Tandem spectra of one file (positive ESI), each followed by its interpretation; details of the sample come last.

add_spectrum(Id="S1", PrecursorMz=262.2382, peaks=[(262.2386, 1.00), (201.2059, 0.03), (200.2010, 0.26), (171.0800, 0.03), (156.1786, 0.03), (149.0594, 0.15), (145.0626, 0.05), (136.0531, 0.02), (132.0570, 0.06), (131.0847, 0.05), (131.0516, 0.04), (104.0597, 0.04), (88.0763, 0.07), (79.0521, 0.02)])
Best ion formula, uncertain: C14H32NO3+. This scan alone may not settle the call. RT = 2.9 min

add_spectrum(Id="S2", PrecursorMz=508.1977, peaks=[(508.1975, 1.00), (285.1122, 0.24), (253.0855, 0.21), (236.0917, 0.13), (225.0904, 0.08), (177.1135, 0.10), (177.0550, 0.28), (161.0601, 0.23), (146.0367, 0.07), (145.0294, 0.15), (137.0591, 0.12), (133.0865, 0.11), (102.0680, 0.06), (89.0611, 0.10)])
Small ions: 133.0865 C6H13O3+. Often a marker: 133.0865 (polyethylene glycol unit); isomers are possible. RT = 2.9 min

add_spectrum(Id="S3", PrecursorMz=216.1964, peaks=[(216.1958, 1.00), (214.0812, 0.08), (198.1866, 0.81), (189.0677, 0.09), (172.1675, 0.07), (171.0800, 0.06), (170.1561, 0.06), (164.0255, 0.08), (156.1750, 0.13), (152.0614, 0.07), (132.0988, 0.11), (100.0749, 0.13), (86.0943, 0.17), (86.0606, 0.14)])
Composition C12H26NO2+; not identified further. This scan alone may not settle the call. RT = 2.9 min

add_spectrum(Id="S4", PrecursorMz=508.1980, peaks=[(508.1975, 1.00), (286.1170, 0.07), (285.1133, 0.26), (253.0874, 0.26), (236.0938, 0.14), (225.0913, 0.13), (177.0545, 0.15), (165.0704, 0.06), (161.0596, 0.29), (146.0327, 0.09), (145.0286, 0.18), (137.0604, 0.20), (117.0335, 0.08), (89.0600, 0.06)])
Small ions: 165.0704 C13H9+, 137.0604 C8H9O2+, 89.0600 C4H9O2+. Often a marker: 89.0600 (polyethylene glycol unit); isomers are possible. RT = 2.9 min

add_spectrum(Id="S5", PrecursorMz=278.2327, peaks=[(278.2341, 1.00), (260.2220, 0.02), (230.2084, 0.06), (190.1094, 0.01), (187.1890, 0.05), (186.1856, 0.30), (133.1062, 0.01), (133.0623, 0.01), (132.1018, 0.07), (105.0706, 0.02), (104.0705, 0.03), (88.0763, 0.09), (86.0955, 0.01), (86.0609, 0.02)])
Best ion formula, uncertain: C14H32NO4+. This ion alone may not settle the call. Estimated probability 0.83. RT = 2.9 min.
Peak assignments: 278.2341 = precursor | 260.2220 = C14H30NO3+ (H2O lost) | 186.1856 = C11H24NO+ (C3H8O3 lost) | 132.1018 = C6H14NO2+ | 105.0706 = C8H9+ | 104.0705 = C4H10NO2+ | 88.0763 = C4H10NO+ | 86.0609 = C4H8NO+

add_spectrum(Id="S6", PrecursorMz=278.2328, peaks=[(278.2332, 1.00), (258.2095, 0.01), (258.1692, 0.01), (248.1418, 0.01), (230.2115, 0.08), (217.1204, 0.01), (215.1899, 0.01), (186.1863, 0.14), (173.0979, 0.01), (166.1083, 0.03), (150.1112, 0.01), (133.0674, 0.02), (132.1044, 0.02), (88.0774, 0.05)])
Best ion formula, uncertain: C14H32NO4+. Estimated probability 0.53. RT = 3.0 min.
Peak assignments: 278.2332 = precursor | 230.2115 = C13H28NO2+ (CH4O2 lost) | 186.1863 = C11H24NO+ (C3H8O3 lost) | 166.1083 = C6H16NO4+

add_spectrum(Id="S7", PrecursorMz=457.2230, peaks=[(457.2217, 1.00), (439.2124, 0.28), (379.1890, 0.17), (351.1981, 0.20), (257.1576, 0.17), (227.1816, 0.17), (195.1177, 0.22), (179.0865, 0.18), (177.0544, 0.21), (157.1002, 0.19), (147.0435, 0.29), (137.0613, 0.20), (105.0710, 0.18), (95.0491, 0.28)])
Best ion formula, uncertain: C26H33O7+. RT = 3.0 min

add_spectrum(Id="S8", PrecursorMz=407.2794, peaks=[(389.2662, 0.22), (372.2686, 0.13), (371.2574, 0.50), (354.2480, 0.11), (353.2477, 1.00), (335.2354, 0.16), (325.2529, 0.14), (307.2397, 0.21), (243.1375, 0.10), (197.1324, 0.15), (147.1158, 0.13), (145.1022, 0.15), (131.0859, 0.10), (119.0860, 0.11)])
Likely 3-alpha-7-beta-12-keto, CC(CCC(=O)O)C1CCC2C3C(O)CC4CC(O)CCC4(C)C3CC(=O)C12C or a close isomer (C24H38O5, [M+H]+). Likely class: Steroids and steroid derivatives. This scan alone may not settle the call. Estimated probability 0.75. RT = 3.0 min.
Possible structures for C24H38O5 [M+H]+ (probability): 3-alpha-7-beta-12-keto, CC(CCC(=O)O)C1CCC2C3C(O)CC4CC(O)CCC4(C)C3CC(=O)C12C (0.39) | 3alpha,12beta-Dihydroxy-11-oxo-5beta-cholan-24-oic Acid, CC(CCC(=O)O)C1CCC2C3CCC4CC(O)CCC4(C)C3C(=O)C(O)C12C (0.03) | not listed (0.58)
Peak assignments: 353.2477 = C24H33O2+ (3 H2O lost) | 325.2529 = C23H33O+ (CH6O4 lost) | 197.1324 = C15H17+ | 145.1022 = C11H13+ | 131.0859 = C10H11+ | 119.0860 = C9H11+

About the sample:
Species: Homo sapiens
Instrument: maXis
Method: RP C18 LC-MS/MS positive, maXis qTOF
Material: feces (swab extract)
Extract: 90% ethanol
Project: AMG 500 antibiotics 09222016
